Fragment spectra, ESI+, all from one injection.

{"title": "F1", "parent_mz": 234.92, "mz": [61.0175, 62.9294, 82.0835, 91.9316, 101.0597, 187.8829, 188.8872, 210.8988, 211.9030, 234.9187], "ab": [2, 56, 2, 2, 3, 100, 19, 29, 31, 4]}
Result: Likely inorganic or metal-containing ion. Elutes at 123 s.

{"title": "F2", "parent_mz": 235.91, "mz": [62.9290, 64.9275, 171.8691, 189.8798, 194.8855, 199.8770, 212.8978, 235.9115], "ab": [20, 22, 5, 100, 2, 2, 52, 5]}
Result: Likely inorganic or metal-containing ion. Elutes at 124 s.

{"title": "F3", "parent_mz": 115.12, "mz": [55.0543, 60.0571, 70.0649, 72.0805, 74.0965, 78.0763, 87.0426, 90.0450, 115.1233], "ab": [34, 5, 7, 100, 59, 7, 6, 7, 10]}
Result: Unassigned. Elutes at 126 s.

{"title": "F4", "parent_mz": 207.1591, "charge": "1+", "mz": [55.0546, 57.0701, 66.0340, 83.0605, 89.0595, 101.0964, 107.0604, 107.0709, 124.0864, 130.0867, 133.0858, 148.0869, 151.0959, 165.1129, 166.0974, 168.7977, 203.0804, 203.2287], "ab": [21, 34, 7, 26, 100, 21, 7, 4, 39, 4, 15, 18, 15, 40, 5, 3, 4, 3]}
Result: Small ions: 148.0869 C8H10N3+, 133.0858 C6H13O3+, 107.0604 C6H7N2+, 101.0964 C6H13O+, 89.0595 C4H9O2+, 83.0605 C4H7N2+, 66.0340 C4H4N+, 57.0701 C4H9+. Possible markers: 89.0595 (polyethylene glycol unit). Elutes at 128 s.

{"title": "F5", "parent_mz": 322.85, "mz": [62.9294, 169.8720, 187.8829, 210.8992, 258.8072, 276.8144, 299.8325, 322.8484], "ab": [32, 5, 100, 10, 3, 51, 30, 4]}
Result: Likely inorganic or metal-containing ion. Elutes at 131 s.

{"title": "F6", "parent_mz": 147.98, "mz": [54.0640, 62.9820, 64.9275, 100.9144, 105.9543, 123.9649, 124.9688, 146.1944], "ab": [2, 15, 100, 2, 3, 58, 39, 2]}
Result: Likely inorganic or metal-containing ion. Elutes at 133 s.

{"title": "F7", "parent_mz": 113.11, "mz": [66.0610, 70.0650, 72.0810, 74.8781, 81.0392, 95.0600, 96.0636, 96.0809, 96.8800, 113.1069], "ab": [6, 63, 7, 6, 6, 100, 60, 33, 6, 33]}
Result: Unassigned. Elutes at 138 s.

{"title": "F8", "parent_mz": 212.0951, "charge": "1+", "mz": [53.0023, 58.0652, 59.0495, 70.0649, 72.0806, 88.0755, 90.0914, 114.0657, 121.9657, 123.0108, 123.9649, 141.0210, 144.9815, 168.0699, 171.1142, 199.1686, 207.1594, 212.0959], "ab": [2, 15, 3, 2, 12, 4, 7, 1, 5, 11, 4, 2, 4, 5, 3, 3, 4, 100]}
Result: Small ions: 90.0914 C4H12NO+, 88.0755 C4H10NO+, 72.0806 C4H10N+, 70.0649 C4H8N+, 59.0495 C3H7O+, 58.0652 C3H8N+. Elutes at 141 s.

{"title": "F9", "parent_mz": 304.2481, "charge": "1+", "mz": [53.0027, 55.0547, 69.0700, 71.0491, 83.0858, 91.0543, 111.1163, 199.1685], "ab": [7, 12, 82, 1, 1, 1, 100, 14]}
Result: Small ions: 69.0700 C5H9+, 55.0547 C4H7+. Elutes at 142 s.

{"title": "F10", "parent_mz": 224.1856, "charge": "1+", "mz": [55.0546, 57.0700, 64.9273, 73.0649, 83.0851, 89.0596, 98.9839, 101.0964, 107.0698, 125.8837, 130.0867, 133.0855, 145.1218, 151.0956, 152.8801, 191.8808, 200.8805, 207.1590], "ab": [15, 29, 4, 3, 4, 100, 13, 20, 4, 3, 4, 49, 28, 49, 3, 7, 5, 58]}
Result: Unknown. Elutes at 142 s.

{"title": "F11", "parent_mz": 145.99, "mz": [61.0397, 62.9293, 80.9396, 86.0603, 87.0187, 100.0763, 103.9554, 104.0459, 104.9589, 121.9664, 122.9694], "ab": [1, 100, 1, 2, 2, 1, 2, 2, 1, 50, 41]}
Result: Likely inorganic or metal-containing ion. Elutes at 142 s.

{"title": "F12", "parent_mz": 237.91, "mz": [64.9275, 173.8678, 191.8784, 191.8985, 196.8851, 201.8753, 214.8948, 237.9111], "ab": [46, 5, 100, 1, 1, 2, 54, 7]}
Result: Likely inorganic or metal-containing ion. Elutes at 143 s.

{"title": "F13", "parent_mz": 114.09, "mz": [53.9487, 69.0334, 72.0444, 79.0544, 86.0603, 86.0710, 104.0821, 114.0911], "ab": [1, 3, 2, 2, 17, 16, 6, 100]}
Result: Small ions: 86.0710 C3H8N3+, 86.0603 C4H8NO+, 72.0444 C3H6NO+, 69.0334 C4H5O+. Elutes at 144 s.

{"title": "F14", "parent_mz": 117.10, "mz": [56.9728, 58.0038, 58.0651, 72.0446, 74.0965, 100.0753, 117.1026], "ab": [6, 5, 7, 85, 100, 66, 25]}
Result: Small ions: 100.0753 C5H10NO+. Elutes at 147 s.

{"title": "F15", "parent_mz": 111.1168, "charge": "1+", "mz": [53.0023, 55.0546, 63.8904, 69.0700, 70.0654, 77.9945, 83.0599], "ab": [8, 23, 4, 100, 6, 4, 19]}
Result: Small ions: 69.0700 C5H9+, 55.0546 C4H7+. Elutes at 148 s.

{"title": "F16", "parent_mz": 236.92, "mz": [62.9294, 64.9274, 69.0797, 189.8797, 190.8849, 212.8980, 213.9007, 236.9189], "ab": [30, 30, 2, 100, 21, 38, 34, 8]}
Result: Likely inorganic or metal-containing ion. Elutes at 149 s.

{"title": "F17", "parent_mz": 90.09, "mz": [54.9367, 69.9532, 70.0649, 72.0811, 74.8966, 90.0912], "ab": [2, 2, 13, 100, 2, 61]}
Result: Small ions: 72.0811 C4H10N+. Elutes at 151 s.

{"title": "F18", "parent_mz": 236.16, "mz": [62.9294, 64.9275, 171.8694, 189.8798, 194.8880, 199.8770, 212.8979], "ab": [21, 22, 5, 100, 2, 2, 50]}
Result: Likely inorganic or metal-containing ion. Elutes at 153 s.

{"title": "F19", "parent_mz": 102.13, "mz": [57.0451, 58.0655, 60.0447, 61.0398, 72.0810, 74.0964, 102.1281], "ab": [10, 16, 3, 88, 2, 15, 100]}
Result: Small ions: 58.0655 C3H8N+. Elutes at 153 s.

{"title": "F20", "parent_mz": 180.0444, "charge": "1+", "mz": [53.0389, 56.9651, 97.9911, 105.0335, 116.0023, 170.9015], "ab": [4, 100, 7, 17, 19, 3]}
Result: Probably not a sample metabolite as such: calcium adduct ion, CaC6H10N3O+. Elutes at 154 s.

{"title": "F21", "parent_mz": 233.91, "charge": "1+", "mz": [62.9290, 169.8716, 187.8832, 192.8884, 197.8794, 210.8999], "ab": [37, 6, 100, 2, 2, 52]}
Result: Likely inorganic or metal-containing ion. Elutes at 156 s.

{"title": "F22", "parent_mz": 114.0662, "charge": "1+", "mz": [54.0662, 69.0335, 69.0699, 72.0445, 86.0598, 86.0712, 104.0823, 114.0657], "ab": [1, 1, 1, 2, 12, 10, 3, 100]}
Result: Small ions: 86.0712 C3H8N3+, 86.0598 C4H8NO+, 72.0445 C3H6NO+, 69.0699 C5H9+, 69.0335 C4H5O+. Elutes at 156 s.

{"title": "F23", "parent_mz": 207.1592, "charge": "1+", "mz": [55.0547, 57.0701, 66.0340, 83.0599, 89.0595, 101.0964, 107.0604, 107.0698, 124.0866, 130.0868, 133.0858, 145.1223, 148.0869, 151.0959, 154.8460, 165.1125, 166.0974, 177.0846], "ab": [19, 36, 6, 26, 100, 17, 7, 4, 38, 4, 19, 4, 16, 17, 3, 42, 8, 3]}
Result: Small ions: 165.1125 C7H17O4+, 148.0869 C8H10N3+, 133.0858 C6H13O3+, 124.0866 C6H10N3+, 107.0604 C6H7N2+, 101.0964 C6H13O+, 89.0595 C4H9O2+, 83.0599 C4H7N2+, 66.0340 C4H4N+, 57.0701 C4H9+. Possible markers: 133.0858 (polyethylene glycol unit), 89.0595 (polyethylene glycol unit). Elutes at 159 s.

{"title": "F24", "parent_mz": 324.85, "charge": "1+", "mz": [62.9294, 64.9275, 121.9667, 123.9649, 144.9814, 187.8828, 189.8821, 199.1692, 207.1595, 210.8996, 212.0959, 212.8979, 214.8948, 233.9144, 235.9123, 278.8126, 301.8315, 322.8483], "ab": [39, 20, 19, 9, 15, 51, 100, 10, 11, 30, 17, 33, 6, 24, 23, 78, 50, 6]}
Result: Likely inorganic or metal-containing ion. Elutes at 161 s.

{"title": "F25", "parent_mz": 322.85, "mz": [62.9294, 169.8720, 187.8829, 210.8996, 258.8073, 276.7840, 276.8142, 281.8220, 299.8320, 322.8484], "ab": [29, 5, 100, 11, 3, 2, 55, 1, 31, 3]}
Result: Likely inorganic or metal-containing ion. Elutes at 162 s.

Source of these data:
Sample origin: Homo sapiens
Mass spectrometer: Q Exactive
Preparation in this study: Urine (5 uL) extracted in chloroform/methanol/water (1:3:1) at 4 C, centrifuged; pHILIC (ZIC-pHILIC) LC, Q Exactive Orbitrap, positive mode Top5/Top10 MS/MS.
Sample metadata: extract: chloroform/methanol/water (1:3:1); smoking: NonSmoker; clinical group: resistant hypertension patients; material: urine; method: pHILIC, Q Exactive, positive mode MS/MS
Project: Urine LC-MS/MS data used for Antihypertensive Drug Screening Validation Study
